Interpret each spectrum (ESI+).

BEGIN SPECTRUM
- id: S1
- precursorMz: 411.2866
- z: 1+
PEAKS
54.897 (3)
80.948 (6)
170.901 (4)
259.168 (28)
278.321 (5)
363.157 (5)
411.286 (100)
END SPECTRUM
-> Tentative composition C25H40NaO3+. This scan alone may not settle the call. (p = 0.78). Elutes at 7.4 min.
Fragment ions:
m/z 259.168 C15H24NaO2+ (C10H16O lost)
m/z 411.286 C25H40NaO3+ precursor

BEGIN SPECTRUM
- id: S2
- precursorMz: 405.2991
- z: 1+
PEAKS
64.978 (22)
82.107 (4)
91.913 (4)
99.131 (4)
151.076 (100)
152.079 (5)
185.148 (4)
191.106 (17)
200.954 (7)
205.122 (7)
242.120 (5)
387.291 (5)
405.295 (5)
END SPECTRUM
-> Ion formula C25H41O4+; adduct and structure open. This scan alone may not settle the call. (p = 0.90). Elutes at 7.4 min.
Ranked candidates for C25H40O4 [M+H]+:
0.17 11'-Carboxy-gamma-chromanol, Cc1c(O)cc2c(c1C)OC(C)(CCCC(C)CCCC(C)CCC(=O)O)CC2
0.83 none of these
Fragment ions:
m/z 151.076 C9H11O2+
m/z 191.106 C12H15O2+
m/z 205.122 C13H17O2+
m/z 387.291 C25H39O3+ (H2O lost)

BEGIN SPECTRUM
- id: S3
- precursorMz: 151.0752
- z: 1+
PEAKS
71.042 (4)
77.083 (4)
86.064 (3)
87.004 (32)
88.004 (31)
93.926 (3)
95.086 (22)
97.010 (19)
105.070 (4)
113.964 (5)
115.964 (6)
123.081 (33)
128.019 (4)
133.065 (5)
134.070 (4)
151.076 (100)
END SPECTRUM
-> Ion formula C9H11O2+; adduct and structure open. This scan alone may not settle the call. Elutes at 7.4 min.

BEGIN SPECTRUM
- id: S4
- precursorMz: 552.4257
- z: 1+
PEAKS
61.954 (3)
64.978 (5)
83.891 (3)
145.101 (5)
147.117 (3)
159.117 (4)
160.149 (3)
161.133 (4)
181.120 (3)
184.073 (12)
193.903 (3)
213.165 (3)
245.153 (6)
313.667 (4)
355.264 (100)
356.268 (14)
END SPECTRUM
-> Ion formula C32H58NO6+; adduct and structure open. This scan alone may not settle the call. Some main peaks are unassigned, so the spectrum may be mixed. Elutes at 7.4 min.

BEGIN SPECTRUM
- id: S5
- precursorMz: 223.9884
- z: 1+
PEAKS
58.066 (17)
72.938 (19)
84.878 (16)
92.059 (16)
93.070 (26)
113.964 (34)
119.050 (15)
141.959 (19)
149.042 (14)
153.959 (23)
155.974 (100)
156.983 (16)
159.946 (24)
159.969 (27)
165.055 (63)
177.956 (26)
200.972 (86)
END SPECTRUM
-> Reads as inorganic or metal-containing ion. (p = 0.65). Elutes at 7.5 min.

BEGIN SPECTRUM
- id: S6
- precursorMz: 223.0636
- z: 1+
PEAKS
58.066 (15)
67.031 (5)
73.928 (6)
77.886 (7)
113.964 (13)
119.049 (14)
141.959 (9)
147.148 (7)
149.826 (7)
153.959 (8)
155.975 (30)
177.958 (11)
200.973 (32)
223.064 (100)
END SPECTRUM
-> Reads as inorganic or metal-containing ion. (p = 0.80). Elutes at 7.6 min.

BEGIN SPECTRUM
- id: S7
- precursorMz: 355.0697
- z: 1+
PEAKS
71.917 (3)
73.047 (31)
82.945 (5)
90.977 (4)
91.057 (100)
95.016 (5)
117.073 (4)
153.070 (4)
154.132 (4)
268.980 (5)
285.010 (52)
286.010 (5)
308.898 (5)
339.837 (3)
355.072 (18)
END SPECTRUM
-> Reads as siloxane background ion. (p = 0.95). Elutes at 7.6 min.

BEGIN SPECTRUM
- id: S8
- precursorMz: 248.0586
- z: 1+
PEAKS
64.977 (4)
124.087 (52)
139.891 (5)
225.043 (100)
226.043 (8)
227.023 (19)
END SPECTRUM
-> Reads as siloxane background ion. (p = 0.95). Elutes at 7.6 min.

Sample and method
Sample origin: Rattus norvegicus
Mass spectrometer: Q Exactive
Preparation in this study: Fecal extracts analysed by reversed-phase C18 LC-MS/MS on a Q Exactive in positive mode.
Treatment: prebiotic diet
Setting: normal light-dark cycle
Material: feces
Dataset: ONR Primary - Rat - fecal
